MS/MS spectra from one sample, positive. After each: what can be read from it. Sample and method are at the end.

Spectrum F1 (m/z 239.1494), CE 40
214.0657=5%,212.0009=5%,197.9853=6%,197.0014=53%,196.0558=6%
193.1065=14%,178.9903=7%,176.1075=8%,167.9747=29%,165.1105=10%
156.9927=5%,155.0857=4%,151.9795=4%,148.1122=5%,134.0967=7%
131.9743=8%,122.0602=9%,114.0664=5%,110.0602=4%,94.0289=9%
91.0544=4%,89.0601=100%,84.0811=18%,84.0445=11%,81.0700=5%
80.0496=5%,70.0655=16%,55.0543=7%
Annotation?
Losses from the precursor: C2H6O to 193.1065. By mass alone: 134.0967 C9H12N+, 122.0602 C7H8NO+, 94.0289 C5H4NO+, 89.0601 C4H9O2+, 84.0811 C5H10N+, 84.0445 C4H6NO+, 80.0496 C5H6N+, 70.0655 C4H8N+. Often a marker: 89.0601 (polyethylene glycol unit), 84.0811 (lysine or pipecolate immonium), 70.0655 (proline immonium); isomers are possible.

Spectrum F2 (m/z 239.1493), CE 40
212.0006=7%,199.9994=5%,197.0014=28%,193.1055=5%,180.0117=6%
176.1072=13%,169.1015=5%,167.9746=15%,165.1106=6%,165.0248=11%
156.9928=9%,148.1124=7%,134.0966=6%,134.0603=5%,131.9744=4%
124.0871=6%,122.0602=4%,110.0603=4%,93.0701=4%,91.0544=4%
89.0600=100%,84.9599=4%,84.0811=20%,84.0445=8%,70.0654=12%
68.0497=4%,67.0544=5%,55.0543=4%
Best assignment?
By mass alone: 134.0966 C9H12N+, 124.0871 C6H10N3+, 89.0600 C4H9O2+, 84.0811 C5H10N+, 84.0445 C4H6NO+, 70.0654 C4H8N+. Often a marker: 89.0600 (polyethylene glycol unit), 84.0811 (lysine or pipecolate immonium); isomers are possible.

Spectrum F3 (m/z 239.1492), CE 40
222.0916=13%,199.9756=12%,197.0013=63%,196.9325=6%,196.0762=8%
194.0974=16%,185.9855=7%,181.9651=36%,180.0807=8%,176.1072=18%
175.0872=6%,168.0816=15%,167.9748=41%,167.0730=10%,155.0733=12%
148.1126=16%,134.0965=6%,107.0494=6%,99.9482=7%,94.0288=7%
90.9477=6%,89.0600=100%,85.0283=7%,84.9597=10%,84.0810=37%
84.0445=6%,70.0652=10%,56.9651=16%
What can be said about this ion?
By mass alone: 134.0965 C9H12N+, 94.0288 C5H4NO+, 89.0600 C4H9O2+, 84.0810 C5H10N+, 84.0445 C4H6NO+, 70.0652 C4H8N+. Often a marker: 89.0600 (polyethylene glycol unit), 84.0810 (lysine or pipecolate immonium); isomers are possible.

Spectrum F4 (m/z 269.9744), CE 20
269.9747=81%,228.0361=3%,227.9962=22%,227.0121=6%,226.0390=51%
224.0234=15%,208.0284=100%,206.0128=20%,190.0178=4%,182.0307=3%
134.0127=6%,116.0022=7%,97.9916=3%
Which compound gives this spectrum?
Likely calcium adduct ion: CaC8H8NO5S+. Confidence 0.50.

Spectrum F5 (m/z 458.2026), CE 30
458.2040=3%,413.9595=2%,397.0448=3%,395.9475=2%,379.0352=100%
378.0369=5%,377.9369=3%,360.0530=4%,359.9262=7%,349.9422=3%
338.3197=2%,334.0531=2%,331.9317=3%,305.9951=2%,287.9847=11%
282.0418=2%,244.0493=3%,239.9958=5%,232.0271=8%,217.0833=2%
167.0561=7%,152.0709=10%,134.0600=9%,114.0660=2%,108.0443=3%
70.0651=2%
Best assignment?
By mass alone: 152.0709 C8H10NO2+, 134.0600 C8H8NO+.

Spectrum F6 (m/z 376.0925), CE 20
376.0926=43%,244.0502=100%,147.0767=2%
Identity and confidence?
Ion C12H18N5O7S+, likely [M+H]+ of C12H17N5O7S; structure open. A better scan would help confirm this. Confidence 0.72.
Assigned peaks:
m/z 244.0502 C7H10N5O3S+ loss of C5H8O4
m/z 376.0926 C12H18N5O7S+ precursor
Ranked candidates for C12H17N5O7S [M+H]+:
0.28 O=S(=O)(O)CCNc1ncnc2c1ncn2C1OC(CO)C(O)C1O
0.04 CNc1nc(S(=O)(=O)OC)nc2c1ncn2C1OC(CO)C(O)C1O
0.68 none of these

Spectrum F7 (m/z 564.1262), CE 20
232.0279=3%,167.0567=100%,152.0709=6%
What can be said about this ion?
Likely siloxane background ion. Confidence 0.95.

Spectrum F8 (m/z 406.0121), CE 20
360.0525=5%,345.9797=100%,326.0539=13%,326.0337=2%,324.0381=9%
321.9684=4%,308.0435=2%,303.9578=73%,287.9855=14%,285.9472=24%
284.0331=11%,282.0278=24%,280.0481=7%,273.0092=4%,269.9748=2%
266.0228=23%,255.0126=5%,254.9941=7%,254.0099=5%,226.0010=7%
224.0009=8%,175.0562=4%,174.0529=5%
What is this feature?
Likely iron adduct ion: FeC9H20NO11S+. Confidence 0.69.

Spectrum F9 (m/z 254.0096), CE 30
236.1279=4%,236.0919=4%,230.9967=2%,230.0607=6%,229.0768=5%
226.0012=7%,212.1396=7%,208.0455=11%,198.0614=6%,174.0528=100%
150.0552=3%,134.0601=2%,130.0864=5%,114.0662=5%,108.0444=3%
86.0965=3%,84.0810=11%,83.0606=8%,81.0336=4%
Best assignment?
Likely Paracetamol sulfate, CC(=O)Nc1ccc(OS(=O)(=O)O)cc1 (C8H9NO5S, [M+Na]+). Confidence 0.72.
Assigned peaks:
m/z 174.0528 C8H9NNaO2+ loss of SO3
Ranked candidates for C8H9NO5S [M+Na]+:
0.72 Paracetamol sulfate, CC(=O)Nc1ccc(OS(=O)(=O)O)cc1
0.04 Captan SO3, O=C1N=C(OS(=O)(=O)O)C2CC=CCC12
0.24 none of these

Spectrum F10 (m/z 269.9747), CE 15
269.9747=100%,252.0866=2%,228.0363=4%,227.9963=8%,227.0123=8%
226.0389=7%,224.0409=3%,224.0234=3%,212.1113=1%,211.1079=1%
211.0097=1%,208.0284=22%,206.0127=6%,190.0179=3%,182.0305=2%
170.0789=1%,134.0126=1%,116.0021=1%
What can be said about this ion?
Likely calcium adduct ion: CaC8H8NO5S+. Confidence 0.50.

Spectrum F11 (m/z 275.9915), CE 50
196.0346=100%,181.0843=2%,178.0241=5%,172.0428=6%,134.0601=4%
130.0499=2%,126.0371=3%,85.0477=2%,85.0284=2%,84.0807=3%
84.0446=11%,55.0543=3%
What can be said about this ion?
Losses from the precursor: SO3 to 196.0346. By mass alone: 84.0446 C4H6NO+.

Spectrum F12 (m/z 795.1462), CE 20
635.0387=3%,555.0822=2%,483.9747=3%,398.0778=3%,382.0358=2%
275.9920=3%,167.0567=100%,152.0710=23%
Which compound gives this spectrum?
Likely siloxane background ion. Confidence 0.95.

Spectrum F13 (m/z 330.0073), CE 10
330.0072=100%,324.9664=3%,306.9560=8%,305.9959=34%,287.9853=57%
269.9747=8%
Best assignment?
Likely inorganic or metal-containing ion. Confidence 0.80.

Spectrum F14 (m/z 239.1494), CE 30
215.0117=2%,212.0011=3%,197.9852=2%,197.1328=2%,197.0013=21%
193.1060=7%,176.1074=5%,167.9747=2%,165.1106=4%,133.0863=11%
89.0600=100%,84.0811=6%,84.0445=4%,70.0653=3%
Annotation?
[M+H]+ of C10H22O6; a weak lead is pentaethylene glycol, OCCOCCOCCOCCOCCO or something close to it. Confidence 0.57.
Assigned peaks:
m/z 89.0600 C4H9O2+ loss of C6H14O4
m/z 133.0863 C6H13O3+ loss of C4H10O3
Ranked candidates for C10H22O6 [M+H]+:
0.43 pentaethylene glycol, OCCOCCOCCOCCOCCO
0.57 none of these

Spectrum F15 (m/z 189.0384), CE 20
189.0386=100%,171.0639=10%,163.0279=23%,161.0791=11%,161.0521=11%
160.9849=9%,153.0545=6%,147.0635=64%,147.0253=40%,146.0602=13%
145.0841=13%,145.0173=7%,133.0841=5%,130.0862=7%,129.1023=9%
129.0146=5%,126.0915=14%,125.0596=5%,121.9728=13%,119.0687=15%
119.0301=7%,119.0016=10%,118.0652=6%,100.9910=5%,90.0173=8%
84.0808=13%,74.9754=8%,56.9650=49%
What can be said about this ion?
By mass alone: 118.0652 C8H8N+.

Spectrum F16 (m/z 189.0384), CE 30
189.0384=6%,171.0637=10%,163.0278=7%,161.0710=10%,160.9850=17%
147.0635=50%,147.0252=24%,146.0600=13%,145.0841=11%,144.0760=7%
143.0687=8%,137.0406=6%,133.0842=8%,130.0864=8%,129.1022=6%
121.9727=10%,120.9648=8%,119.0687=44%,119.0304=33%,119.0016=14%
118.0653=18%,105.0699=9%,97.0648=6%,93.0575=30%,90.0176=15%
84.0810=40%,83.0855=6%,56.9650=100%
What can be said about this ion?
By mass alone: 118.0653 C8H8N+.

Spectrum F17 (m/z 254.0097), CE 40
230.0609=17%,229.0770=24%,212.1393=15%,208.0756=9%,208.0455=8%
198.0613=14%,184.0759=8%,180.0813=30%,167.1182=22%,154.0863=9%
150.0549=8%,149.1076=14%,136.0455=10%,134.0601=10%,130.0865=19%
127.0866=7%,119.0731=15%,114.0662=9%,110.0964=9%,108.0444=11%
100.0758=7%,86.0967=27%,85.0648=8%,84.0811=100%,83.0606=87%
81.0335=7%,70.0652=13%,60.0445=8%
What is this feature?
Composition C8H9NNaO5S+; not identified further. A better scan would help confirm this. Much of the strong signal is not assigned to this ion.

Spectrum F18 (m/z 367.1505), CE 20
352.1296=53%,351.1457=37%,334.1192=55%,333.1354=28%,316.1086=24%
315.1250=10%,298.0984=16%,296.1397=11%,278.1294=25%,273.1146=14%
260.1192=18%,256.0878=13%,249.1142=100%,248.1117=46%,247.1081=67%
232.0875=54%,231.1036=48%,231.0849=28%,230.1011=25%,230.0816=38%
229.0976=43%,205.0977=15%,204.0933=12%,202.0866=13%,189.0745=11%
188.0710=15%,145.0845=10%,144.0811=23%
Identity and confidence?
Composition C17H23N2O7+; not identified further. Another ion of the same compound would help confirm this.

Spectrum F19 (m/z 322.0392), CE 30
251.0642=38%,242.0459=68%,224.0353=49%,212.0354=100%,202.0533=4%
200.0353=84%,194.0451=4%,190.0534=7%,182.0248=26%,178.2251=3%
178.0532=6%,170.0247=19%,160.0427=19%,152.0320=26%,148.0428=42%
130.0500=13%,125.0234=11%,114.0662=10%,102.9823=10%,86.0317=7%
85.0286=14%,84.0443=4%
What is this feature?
By mass alone: 130.0500 C5H8NO3+, 125.0234 C6H5O3+, 114.0662 C4H8N3O+, 85.0286 C4H5O2+. Ranked ion formulas (unconfirmed): C9H17NNaO6S2+ (score 0.28, explains 92%).

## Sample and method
Organism listed for the study: Homo sapiens
Data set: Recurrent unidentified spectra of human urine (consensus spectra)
